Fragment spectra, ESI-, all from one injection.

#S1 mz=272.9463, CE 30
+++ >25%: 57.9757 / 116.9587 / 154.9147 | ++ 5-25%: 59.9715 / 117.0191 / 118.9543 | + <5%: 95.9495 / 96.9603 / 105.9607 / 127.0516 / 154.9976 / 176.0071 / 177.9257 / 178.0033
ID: Likely inorganic or metal-containing ion. The spectrum may be mixed. Eluted at 1.0 min.

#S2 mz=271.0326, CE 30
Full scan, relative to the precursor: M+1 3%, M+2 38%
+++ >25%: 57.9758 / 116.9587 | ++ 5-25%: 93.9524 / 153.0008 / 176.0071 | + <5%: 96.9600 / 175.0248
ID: Likely inorganic or metal-containing ion. Eluted at 0.9 min.

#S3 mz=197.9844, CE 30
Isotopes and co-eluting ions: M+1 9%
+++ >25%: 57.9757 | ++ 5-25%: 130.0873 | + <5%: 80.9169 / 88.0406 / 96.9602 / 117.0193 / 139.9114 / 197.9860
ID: Likely inorganic or metal-containing ion. Eluted at 0.9 min.

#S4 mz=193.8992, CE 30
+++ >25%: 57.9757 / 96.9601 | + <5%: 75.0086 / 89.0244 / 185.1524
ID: Likely inorganic or metal-containing ion. Eluted at 1.0 min.

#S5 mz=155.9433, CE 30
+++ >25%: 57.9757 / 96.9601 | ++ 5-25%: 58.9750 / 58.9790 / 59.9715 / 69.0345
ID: Best ion formula, uncertain: CH2NO4S2-. Eluted at 1.0 min.
Peak formulas, by exact mass: m/z 57.9757 CNS- loss of H2O4S; m/z 96.9601 HO4S- loss of CHNS

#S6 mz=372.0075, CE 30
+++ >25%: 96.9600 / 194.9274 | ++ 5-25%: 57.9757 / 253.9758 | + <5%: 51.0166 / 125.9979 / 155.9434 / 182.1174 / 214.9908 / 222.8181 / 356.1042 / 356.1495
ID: Likely inorganic or metal-containing ion. Eluted at 1.0 min.

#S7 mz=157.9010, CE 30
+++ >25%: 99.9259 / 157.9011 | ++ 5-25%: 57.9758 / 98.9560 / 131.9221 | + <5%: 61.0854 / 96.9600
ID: Likely inorganic or metal-containing ion. Eluted at 1.0 min.

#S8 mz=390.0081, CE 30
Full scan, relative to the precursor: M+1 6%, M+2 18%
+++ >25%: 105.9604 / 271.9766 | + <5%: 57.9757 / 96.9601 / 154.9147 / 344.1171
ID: Likely inorganic or metal-containing ion. Eluted at 1.0 min.

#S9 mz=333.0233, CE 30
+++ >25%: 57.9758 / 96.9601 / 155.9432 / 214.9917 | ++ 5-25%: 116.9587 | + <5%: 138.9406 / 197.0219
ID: Likely inorganic or metal-containing ion. Eluted at 0.9 min.

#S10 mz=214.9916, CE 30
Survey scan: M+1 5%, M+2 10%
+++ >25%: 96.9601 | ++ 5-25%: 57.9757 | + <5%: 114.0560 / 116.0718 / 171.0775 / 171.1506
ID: Likely inorganic or metal-containing ion. Eluted at 1.0 min.

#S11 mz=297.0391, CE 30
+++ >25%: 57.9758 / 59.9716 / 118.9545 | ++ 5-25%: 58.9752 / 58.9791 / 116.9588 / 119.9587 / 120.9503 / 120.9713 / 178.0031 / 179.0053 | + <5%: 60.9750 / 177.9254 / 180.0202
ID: Likely inorganic or metal-containing ion. Eluted at 1.0 min.

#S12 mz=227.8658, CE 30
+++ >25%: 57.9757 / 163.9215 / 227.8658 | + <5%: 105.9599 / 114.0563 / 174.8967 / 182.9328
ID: Likely inorganic or metal-containing ion. Eluted at 1.0 min.

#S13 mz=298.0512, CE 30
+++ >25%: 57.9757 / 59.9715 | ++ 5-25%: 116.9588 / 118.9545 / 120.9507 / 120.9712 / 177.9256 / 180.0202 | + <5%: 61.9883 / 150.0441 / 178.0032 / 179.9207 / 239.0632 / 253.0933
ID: Likely inorganic or metal-containing ion. The spectrum may be mixed. Eluted at 1.1 min.

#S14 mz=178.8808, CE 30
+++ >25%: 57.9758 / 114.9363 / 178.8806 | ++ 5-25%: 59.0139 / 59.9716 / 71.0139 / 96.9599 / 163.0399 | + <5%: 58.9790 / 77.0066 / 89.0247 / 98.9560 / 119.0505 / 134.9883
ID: Likely inorganic or metal-containing ion. Eluted at 1.1 min.

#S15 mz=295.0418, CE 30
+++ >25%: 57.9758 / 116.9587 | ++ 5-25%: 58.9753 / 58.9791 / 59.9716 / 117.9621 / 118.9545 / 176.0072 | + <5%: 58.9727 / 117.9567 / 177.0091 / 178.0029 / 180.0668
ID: Likely inorganic or metal-containing ion. Eluted at 0.9 min.

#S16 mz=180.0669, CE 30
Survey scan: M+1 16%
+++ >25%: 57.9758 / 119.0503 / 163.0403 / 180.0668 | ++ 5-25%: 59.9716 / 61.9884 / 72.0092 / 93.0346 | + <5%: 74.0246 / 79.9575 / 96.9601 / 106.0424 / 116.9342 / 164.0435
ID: Likely Tyrosine, NC(Cc1ccc(O)cc1)C(=O)O (C9H11NO3, [M-H]-). Eluted at 0.9 min.
Possible structures for C9H11NO3 [M-H]- (probability): Tyrosine, NC(Cc1ccc(O)cc1)C(=O)O, p=0.86; 2-amino-3-(6-oxocyclohexa-2,4-dien-1-yl)propanoic acid, NC(CC1C=CC=CC1=O)C(=O)O, p=0.03; something else, p=0.11
Peak formulas, by exact mass: m/z 72.0092 C2H2NO2-; m/z 74.0246 C2H4NO2- glycinate; m/z 93.0346 C6H5O- loss of C3H5NO2; m/z 119.0503 C8H7O- loss of CH3NO2; m/z 163.0403 C9H7O3- loss of NH3; m/z 180.0668 precursor

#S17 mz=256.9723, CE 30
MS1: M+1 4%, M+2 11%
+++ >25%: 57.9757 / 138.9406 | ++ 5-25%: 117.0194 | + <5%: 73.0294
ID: Likely inorganic or metal-containing ion. Eluted at 0.9 min.

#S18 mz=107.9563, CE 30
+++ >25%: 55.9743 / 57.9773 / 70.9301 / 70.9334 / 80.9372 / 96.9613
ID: Likely inorganic or metal-containing ion. Eluted at 1.0 min.

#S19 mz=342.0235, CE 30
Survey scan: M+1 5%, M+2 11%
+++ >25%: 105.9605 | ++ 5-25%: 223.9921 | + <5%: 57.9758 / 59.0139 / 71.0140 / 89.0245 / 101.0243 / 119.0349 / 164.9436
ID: Likely inorganic or metal-containing ion. Eluted at 0.9 min.

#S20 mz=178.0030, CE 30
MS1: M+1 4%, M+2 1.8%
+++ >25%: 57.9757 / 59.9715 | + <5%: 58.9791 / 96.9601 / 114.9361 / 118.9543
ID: Likely inorganic or metal-containing ion. Eluted at 0.9 min.

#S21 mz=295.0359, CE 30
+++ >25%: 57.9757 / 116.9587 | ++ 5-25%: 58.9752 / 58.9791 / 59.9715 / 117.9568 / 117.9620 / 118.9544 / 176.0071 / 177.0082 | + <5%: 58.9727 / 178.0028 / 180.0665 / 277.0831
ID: Likely inorganic or metal-containing ion. The spectrum may be mixed. Eluted at 0.9 min.

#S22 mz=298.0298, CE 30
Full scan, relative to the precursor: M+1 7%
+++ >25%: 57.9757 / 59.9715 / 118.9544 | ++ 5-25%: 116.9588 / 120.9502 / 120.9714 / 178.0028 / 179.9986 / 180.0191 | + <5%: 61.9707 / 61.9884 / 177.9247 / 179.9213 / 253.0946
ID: Likely inorganic or metal-containing ion. Eluted at 1.0 min.

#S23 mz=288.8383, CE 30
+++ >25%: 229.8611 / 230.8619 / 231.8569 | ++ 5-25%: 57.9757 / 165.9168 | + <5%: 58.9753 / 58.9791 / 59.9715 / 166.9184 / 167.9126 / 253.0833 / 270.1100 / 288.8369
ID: Likely inorganic or metal-containing ion. The spectrum may be mixed. Eluted at 1.0 min.

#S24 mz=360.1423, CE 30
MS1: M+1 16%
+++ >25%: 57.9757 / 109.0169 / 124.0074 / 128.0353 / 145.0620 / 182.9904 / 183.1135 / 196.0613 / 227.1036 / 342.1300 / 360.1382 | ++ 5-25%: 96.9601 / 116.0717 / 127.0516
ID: No confident formula. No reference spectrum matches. Eluted at 1.0 min.

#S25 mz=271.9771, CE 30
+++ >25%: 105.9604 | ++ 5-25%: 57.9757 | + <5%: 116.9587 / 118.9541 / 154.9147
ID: Likely inorganic or metal-containing ion. Eluted at 1.0 min.

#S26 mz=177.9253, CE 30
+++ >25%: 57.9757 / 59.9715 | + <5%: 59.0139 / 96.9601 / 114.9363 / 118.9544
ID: Best ion formula, uncertain: CHNNaO4S2-. Another ion of the same compound would help confirm this. The spectrum may be mixed. Eluted at 1.0 min.
Peak formulas, by exact mass: m/z 57.9757 CNS-

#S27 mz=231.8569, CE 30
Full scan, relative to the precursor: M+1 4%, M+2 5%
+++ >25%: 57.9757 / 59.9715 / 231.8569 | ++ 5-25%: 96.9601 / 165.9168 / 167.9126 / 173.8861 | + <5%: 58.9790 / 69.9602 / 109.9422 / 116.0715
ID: Likely inorganic or metal-containing ion. Eluted at 1.0 min.

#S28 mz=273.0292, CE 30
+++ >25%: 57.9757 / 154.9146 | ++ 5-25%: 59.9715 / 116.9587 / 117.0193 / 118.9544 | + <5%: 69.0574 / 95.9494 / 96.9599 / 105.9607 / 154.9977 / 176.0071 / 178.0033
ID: Likely inorganic or metal-containing ion. Eluted at 1.0 min.

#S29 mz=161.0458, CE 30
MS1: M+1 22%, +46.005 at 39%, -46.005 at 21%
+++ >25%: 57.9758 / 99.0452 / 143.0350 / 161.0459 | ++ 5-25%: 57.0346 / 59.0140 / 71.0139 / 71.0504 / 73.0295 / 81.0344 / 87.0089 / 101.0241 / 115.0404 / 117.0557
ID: Mass differences fit H2O to 143.0350, CO2 to 117.0557, CH2O2 to 115.0404, C2H4O2 to 101.0241. No confident formula. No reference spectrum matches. Eluted at 0.9 min.

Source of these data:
MS platform: Thermo Scientific Q Exactive Plus
